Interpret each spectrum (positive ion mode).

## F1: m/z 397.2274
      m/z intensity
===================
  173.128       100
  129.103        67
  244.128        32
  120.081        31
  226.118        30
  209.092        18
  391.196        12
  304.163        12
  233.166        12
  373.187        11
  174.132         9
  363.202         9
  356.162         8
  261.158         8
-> Low-mass fragments fit 129.103 C6H13N2O+, 120.081 C8H10N+. Commonly read as 120.081 (phenylalanine immonium), though other structures fit. Retention time: 4.1 min.

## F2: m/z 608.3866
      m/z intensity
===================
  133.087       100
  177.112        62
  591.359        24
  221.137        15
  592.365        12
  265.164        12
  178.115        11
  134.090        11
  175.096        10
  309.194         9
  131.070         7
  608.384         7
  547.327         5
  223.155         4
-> [M+NH4]+ of C26H54O14, probably HO-PEG13-OH, OCCOCCOCCOCCOCCOCCOCCOCCOCCOCCOCCOCCOCCO. Likely class: Organooxygen compounds. (p = 0.82). Retention time: 4.1 min.
Structure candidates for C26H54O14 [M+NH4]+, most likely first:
  HO-PEG13-OH, OCCOCCOCCOCCOCCOCCOCCOCCOCCOCCOCCOCCOCCO, p=0.82
  other, p=0.18
Fragment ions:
  m/z 131.070 C6H11O3+
  m/z 133.087 C6H13O3+ from *CCOCCOCCO
  m/z 175.096 C8H15O4+
  m/z 177.112 C8H17O4+ from *CCOCCOCCOCCO
  m/z 221.137 C10H21O5+ from *CCOCCOCCOCCOCCO
  m/z 223.155 C10H23O5+ from *CCOCCOCCOCCOCCO
  m/z 265.164 C12H25O6+ from *CCOCCOCCOCCOCCOCCO
  m/z 591.359 C26H55O14+ (loss of NH3)
  m/z 608.384 precursor

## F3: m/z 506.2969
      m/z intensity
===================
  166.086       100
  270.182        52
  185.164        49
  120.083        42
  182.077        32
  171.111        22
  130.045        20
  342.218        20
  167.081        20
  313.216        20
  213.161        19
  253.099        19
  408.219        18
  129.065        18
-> Ion C25H40N5O6+, likely [M+H]+ of C25H39N5O6; structure open. This scan alone may not settle the call. (p = 0.84). Retention time: 4.2 min.
Fragment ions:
  m/z 129.065 C5H9N2O2+
  m/z 166.086 C9H12NO2+
  m/z 167.081 C8H11N2O2+
  m/z 182.077 C4H12N3O5+
  m/z 185.164 C10H21N2O+
  m/z 213.161 C11H21N2O2+
  m/z 270.182 C13H24N3O3+
  m/z 313.216 C21H29O2+
  m/z 342.218 C20H28N3O2+

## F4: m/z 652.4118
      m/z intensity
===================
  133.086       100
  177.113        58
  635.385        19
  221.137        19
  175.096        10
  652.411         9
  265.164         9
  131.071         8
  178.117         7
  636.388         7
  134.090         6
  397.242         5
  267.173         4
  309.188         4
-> [M+NH4]+ of C28H58O15, probably HO-PEG14-OH, OCCOCCOCCOCCOCCOCCOCCOCCOCCOCCOCCOCCOCCOCCO. Likely class: Organooxygen compounds. (p = 0.82). Retention time: 4.2 min.
Structure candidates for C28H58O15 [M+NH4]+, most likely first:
  HO-PEG14-OH, OCCOCCOCCOCCOCCOCCOCCOCCOCCOCCOCCOCCOCCOCCO, p=0.82
  other, p=0.18
Fragment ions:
  m/z 131.071 C6H11O3+
  m/z 133.086 C6H13O3+ from *CCOCCOCCO
  m/z 175.096 C8H15O4+
  m/z 177.113 C8H17O4+ from *CCOCCOCCOCCO
  m/z 221.137 C10H21O5+ from *CCOCCOCCOCCOCCO
  m/z 265.164 C12H25O6+ from *CCOCCOCCOCCOCCOCCO
  m/z 267.173 C19H23O+
  m/z 309.188 C14H29O7+ from *CCOCCOCCOCCOCCOCCOCCO
  m/z 635.385 C28H59O15+ (loss of NH3)
  m/z 652.411 precursor

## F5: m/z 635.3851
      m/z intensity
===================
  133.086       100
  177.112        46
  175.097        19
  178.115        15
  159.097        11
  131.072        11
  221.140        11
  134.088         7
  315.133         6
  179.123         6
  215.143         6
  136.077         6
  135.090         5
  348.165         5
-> [M+H]+ of C28H58O15, probably HO-PEG14-OH, OCCOCCOCCOCCOCCOCCOCCOCCOCCOCCOCCOCCOCCOCCO. Likely class: Organooxygen compounds. (p = 0.85). Retention time: 4.2 min.
Structure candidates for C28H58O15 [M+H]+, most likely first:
  HO-PEG14-OH, OCCOCCOCCOCCOCCOCCOCCOCCOCCOCCOCCOCCOCCOCCO, p=0.85
  other, p=0.15
Fragment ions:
  m/z 133.086 C6H13O3+ from *CCOCCOCCO
  m/z 175.097 C8H15O4+
  m/z 177.112 C8H17O4+ from *CCOCCOCCOCCO
  m/z 215.143 C15H19O+
  m/z 221.140 C10H21O5+ from *CCOCCOCCOCCOCCO

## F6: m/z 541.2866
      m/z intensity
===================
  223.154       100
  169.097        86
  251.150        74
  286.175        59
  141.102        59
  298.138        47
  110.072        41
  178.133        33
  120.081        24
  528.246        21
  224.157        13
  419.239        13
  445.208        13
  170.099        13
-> Low-mass fragments fit 120.081 C8H10N+. Commonly read as 120.081 (phenylalanine immonium), though other structures fit. Retention time: 4.3 min.

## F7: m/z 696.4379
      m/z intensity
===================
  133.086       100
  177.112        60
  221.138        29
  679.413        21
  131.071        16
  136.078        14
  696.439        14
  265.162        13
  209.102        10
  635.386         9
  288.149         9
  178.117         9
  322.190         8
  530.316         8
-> [M+NH4]+ of C30H62O16, probably HO-PEG15-OH, OCCOCCOCCOCCOCCOCCOCCOCCOCCOCCOCCOCCOCCOCCOCCO. (p = 0.85). Retention time: 4.4 min.
Structure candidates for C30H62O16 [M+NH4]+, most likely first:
  HO-PEG15-OH, OCCOCCOCCOCCOCCOCCOCCOCCOCCOCCOCCOCCOCCOCCOCCO, p=0.85
  other, p=0.15
Fragment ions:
  m/z 131.071 C6H11O3+
  m/z 133.086 C6H13O3+ from *CCOCCOCCO
  m/z 177.112 C8H17O4+ from *CCOCCOCCOCCO
  m/z 209.102 C8H17O6+
  m/z 221.138 C10H21O5+ from *CCOCCOCCOCCOCCO
  m/z 635.386 C28H59O15+ from *OCCOCCOCCOCCOCCOCCOCCOCCOCCOCCOCCOCCOCCOCCO
  m/z 679.413 C30H63O16+ (loss of NH3)
  m/z 696.439 precursor

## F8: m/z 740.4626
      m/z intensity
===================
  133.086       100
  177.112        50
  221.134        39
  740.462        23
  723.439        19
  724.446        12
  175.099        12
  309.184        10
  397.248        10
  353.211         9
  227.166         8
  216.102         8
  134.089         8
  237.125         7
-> [M+NH4]+ of C32H66O17; a weak lead is HO-PEG16-OH, OCCOCCOCCOCCOCCOCCOCCOCCOCCOCCOCCOCCOCCOCCOCCOCCO or something close to it. (p = 0.69). Retention time: 4.4 min.
Structure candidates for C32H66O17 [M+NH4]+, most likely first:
  HO-PEG16-OH, OCCOCCOCCOCCOCCOCCOCCOCCOCCOCCOCCOCCOCCOCCOCCOCCO, p=0.45
  CCOC(O)COCCOCCOCCOCCOCCOCCOCCOCCOCCOCCOCCOCCOCCOCCO, p=0.05
  other, p=0.50
Fragment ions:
  m/z 133.086 C6H13O3+
  m/z 177.112 C8H17O4+
  m/z 216.102 C13H14NO2+
  m/z 221.134 C17H17+
  m/z 227.166 C13H23O3+
  m/z 237.125 C17H17O+
  m/z 309.184 C21H25O2+
  m/z 353.211 C23H29O3+
  m/z 723.439 C32H67O17+ (loss of NH3)
  m/z 740.462 precursor

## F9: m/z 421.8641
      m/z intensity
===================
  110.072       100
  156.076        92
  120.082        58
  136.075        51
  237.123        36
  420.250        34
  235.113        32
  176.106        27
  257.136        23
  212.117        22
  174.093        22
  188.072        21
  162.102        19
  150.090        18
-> Low-mass fragments fit 120.082 C8H10N+. Commonly read as 120.082 (phenylalanine immonium), though other structures fit. Retention time: 4.5 min.

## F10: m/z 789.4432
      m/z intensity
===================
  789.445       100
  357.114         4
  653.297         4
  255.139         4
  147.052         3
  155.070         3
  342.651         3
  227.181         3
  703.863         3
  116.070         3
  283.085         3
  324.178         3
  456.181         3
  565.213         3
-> Tentative composition C34H70NaO18+. Another ion of the same compound would help confirm this. Retention time: 4.5 min.

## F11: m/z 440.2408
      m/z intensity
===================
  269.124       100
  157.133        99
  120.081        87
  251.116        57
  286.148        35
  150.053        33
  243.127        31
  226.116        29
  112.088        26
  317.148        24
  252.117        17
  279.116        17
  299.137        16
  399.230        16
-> Low-mass fragments fit 120.081 C8H10N+. Commonly read as 120.081 (phenylalanine immonium), though other structures fit. Retention time: 4.6 min.

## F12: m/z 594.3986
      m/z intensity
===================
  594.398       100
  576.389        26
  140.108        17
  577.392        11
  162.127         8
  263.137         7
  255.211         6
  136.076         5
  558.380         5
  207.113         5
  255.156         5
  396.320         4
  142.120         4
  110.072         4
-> Tentative composition C33H56NO8+. (p = 0.77). Retention time: 4.7 min.
Fragment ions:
  m/z 136.076 C8H10NO+
  m/z 140.108 C8H14NO+
  m/z 162.127 C11H16N+
  m/z 255.211 C19H27+
  m/z 558.380 C33H52NO6+ (loss of 2 H2O)
  m/z 576.389 C33H54NO7+ (loss of H2O)
  m/z 594.398 precursor

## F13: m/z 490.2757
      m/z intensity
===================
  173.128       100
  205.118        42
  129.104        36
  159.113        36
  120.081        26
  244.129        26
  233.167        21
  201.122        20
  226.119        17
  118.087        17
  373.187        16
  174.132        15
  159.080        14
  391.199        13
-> Low-mass fragments fit 120.081 C8H10N+, 118.087 C5H12NO2+. Commonly read as 120.081 (phenylalanine immonium), though other structures fit. Retention time: 4.7 min.

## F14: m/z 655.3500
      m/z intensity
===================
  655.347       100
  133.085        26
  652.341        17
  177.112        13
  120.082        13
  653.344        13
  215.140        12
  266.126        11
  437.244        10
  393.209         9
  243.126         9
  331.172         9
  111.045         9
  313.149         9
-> Low-mass fragments fit 120.082 C8H10N+, 111.045 C6H7O2+. Commonly read as 120.082 (phenylalanine immonium), though other structures fit. Retention time: 4.9 min.

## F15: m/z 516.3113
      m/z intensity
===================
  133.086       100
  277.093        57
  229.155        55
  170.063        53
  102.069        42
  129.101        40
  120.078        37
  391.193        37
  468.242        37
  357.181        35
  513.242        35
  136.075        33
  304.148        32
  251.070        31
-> Unknown. Retention time: 5.0 min.

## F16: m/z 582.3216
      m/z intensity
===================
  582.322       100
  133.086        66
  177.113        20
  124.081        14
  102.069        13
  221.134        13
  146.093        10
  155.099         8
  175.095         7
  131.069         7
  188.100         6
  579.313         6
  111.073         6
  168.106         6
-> Tentative composition C24H53ClNO12+. (p = 0.58). Retention time: 5.2 min.
Structure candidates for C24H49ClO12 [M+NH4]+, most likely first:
  OCCOCCOCCOCCOCCOCCOCCOCCOCCOCCOCCOCCCl, p=0.50
  other, p=0.50
Fragment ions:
  m/z 131.069 C6H11O3+
  m/z 133.086 C6H13O3+
  m/z 175.095 C8H15O4+
  m/z 177.113 C8H17O4+
  m/z 221.134 C17H17+
  m/z 582.322 precursor

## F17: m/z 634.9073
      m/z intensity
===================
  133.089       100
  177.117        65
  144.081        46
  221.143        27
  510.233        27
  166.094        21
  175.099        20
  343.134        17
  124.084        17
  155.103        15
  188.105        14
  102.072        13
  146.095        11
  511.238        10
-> Low-mass fragments fit 144.081 C10H10N+. Retention time: 5.3 min.

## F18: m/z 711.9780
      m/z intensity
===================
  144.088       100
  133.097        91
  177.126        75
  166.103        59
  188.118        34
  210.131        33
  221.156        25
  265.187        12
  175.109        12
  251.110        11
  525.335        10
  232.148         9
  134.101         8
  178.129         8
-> Low-mass fragments fit 133.097 C5H13N2O2+. Retention time: 5.4 min.

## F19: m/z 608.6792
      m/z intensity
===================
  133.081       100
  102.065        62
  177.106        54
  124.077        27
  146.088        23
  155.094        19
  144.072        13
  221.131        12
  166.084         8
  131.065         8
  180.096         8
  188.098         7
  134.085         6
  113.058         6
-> Low-mass fragments fit 124.077 C7H10NO+, 102.065 C3H8N3O+. Retention time: 5.8 min.

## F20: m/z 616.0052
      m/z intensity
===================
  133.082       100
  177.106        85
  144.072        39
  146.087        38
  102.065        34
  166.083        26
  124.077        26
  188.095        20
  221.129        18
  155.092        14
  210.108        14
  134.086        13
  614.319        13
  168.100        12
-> Low-mass fragments fit 124.077 C7H10NO+, 102.065 C3H8N3O+. Retention time: 5.8 min.

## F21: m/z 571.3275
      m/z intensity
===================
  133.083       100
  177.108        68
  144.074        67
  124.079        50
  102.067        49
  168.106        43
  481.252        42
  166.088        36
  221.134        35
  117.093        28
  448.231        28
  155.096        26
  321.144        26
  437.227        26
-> Tentative composition C32H44N4NaO4+. Another ion of the same compound would help confirm this. (p = 0.53). Retention time: 6.1 min.
Fragment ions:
  m/z 102.067 C3H8N3O+
  m/z 144.074 C3H11N3NaO2+
  m/z 166.088 C9H12NO2+
  m/z 221.134 C17H17+
  m/z 321.144 C19H22NaO3+

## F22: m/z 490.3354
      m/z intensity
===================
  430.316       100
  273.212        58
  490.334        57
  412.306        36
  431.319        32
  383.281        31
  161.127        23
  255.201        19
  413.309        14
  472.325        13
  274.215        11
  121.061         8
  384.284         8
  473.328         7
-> Losses from the precursor: H2O to 472.325, C2H4O2 to 430.316. Retention time: 6.2 min.

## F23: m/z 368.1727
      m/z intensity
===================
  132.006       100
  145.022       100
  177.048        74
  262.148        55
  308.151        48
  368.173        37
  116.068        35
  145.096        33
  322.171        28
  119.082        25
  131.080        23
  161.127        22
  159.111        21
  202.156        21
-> Losses from the precursor: C2H4O2 to 308.151. Low-mass fragments fit 131.080 C5H11N2O2+. Retention time: 6.7 min.

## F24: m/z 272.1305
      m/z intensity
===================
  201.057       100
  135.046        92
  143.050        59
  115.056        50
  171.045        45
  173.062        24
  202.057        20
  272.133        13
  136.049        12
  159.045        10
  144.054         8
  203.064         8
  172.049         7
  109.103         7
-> Formula candidates: C13H22NO3S+ (score 0.22, explains 49%). Retention time: 6.9 min.

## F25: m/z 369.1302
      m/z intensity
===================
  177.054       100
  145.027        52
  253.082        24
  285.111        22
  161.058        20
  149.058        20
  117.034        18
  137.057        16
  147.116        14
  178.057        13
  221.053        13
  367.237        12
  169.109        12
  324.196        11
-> [M+H]+ of C21H20O6; a weak lead is curcumin, COc1cc(C=CC(=O)CC(=O)C=Cc2ccc(O)c(OC)c2)ccc1O or something close to it. (p = 0.58). Retention time: 7.4 min.
Structure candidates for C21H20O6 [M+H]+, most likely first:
  COc1cc(C=CC(=O)CC(=O)C=Cc2cccc(O)c2OC)ccc1O, p=0.08
  COc1ccc(C=CC(=O)CC(=O)C=Cc2ccc(O)c(OC)c2)cc1O, p=0.03
  curcumin, COc1cc(C=CC(=O)CC(=O)C=Cc2ccc(O)c(OC)c2)ccc1O, p=0.03
  other, p=0.86
Fragment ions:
  m/z 117.034 C8H5O+
  m/z 145.027 C9H5O2+
  m/z 147.116 C11H15+
  m/z 149.058 C9H9O2+
  m/z 177.054 C10H9O3+
  m/z 285.111 C17H17O4+ (loss of C4H4O2)

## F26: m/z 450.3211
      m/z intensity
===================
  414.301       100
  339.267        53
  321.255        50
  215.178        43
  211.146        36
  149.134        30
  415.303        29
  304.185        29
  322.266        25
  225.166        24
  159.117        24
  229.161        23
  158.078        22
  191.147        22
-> Composition C26H44NO5+; not identified further. This scan alone may not settle the call. Retention time: 7.4 min.

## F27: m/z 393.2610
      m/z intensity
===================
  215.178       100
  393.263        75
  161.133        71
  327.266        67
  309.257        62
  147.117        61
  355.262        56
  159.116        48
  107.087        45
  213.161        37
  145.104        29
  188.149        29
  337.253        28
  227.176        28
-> Tentative composition C21H38NaO5+. (p = 0.50). Retention time: 7.5 min.
Fragment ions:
  m/z 147.117 C11H15+
  m/z 159.116 C12H15+
  m/z 161.133 C12H17+
  m/z 393.263 precursor

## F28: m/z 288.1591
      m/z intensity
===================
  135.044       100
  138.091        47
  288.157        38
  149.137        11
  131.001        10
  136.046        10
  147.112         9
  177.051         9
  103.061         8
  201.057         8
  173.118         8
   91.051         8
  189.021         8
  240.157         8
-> [M+H]+ of C17H21NO3; best candidate, uncertain: Piperanine, O=C(C=CCCc1ccc2c(c1)OCO2)N1CCCCC1. (p = 0.58). Retention time: 7.5 min.
Structure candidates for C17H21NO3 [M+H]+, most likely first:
  Piperanine, O=C(C=CCCc1ccc2c(c1)OCO2)N1CCCCC1, p=0.58
  other, p=0.42
Fragment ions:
  m/z 135.044 C8H7O2+
  m/z 138.091 C8H12NO+
  m/z 173.118 C9H17O3+
  m/z 288.157 precursor

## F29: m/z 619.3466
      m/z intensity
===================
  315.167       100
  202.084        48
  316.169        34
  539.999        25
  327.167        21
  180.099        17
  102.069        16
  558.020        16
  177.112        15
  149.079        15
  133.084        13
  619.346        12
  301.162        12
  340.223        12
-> [M+Na]+ of C33H48N4O6, probably Stercobilinogen, CCC1C(=O)NC(Cc2[nH]c(Cc3[nH]c(CC4NC(=O)C(C)C4CC)c(C)c3CCC(=O)O)c(CCC(=O)O)c2C)C1C. This scan alone may not settle the call. (p = 0.72). Retention time: 7.5 min.
Structure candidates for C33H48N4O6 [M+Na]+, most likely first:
  Stercobilinogen, CCC1C(=O)NC(Cc2[nH]c(Cc3[nH]c(CC4NC(=O)C(C)C4CC)c(C)c3CCC(=O)O)c(CCC(=O)O)c2C)C1C, p=0.72
  other, p=0.28
Fragment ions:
  m/z 149.079 C5H10N4Na+
  m/z 202.084 C10H13NNaO2+
  m/z 619.346 precursor

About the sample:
Source: Homo sapiens
Acquired on: maXis
Study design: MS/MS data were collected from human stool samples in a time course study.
Method: maXis instrument, MS/MS
Material: stool
Dataset: Human Stool Study from Human Stool
